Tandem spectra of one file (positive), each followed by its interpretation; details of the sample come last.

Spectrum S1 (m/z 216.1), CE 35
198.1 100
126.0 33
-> Tentative composition C10H18NO4+. This spectrum alone may not be enough to confirm it. Retention 3577 s.

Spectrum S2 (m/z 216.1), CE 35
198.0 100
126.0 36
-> Tentative composition C10H18NO4+. This spectrum alone may not be enough to confirm it. Retention 3603 s.

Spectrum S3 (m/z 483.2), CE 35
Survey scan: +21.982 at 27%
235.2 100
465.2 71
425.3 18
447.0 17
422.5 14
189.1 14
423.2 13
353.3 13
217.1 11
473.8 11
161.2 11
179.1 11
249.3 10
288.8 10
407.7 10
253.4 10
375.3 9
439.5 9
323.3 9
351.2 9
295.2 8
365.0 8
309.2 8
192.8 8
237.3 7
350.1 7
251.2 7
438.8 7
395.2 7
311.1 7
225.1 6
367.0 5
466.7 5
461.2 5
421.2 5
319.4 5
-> Tentative composition C24H35O10+. This spectrum alone may not be enough to confirm it. Retention 3661 s.

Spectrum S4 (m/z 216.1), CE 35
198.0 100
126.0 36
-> Tentative composition C10H18NO4+. This spectrum alone may not be enough to confirm it. Retention 3679 s.

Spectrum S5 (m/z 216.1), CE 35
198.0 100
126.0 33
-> Tentative composition C10H18NO4+. This spectrum alone may not be enough to confirm it. Retention 3727 s.

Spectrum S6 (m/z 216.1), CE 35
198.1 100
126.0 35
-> Tentative composition C10H18NO4+. This spectrum alone may not be enough to confirm it. Retention 3751 s.

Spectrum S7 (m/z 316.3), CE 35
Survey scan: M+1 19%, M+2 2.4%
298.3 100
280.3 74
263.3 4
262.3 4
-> Tentative composition C18H38NO3+. This spectrum alone may not be enough to confirm it. Retention 3822 s.

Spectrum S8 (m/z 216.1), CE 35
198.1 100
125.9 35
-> Tentative composition C10H18NO4+. This spectrum alone may not be enough to confirm it. Retention 3857 s.

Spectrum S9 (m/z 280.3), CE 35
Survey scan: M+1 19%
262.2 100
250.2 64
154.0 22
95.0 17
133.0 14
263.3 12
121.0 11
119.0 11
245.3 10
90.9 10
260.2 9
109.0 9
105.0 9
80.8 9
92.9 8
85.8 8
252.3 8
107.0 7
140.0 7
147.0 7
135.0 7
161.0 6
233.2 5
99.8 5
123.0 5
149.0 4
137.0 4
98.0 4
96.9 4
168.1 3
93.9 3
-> Tentative composition C18H34NO+. This spectrum alone may not be enough to confirm it. Retention 4005 s.

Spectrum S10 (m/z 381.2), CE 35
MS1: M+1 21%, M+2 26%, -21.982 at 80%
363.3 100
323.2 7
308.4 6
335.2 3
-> Tentative composition C25H33O3+. This spectrum alone may not be enough to confirm it. Retention 4152 s.

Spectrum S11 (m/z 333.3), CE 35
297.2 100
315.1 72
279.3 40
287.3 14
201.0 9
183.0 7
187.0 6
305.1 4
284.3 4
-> Tentative composition C18H37O5+. This spectrum alone may not be enough to confirm it. Retention 4272 s.

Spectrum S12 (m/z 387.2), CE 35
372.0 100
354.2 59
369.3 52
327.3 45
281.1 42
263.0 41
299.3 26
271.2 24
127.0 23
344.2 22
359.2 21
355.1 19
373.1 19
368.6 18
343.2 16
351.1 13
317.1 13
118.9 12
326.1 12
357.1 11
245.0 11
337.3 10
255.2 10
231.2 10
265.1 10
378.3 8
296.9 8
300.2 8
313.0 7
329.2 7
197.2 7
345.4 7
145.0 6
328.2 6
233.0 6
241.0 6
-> Tentative composition C22H27O6+. This spectrum alone may not be enough to confirm it. Retention 4447 s.

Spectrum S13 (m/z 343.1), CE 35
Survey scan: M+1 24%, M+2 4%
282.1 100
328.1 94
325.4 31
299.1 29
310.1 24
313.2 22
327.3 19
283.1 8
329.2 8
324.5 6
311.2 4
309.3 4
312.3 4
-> Tentative composition C19H19O6+. This spectrum alone may not be enough to confirm it. Retention 4575 s.

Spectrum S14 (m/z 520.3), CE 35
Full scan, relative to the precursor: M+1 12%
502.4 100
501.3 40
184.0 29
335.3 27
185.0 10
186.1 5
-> Tentative composition C22H50NO12+. This spectrum alone may not be enough to confirm it. Retention 4629 s.

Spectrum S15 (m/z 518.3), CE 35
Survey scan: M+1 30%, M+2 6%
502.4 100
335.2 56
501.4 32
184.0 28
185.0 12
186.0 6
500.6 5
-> Tentative composition C26H49NO7P+. This spectrum alone may not be enough to confirm it. Retention 4633 s.

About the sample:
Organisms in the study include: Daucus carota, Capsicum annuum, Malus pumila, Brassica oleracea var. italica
Instrument: LTQ-FT (Thermo Fisher Scientific)
Sample: tissue: peeled fruit; organism: Citrus sinensis; isolate: KDRI2022_SE62_KP011
Data set: LC-MS analysis of 15 vegetables and fruits
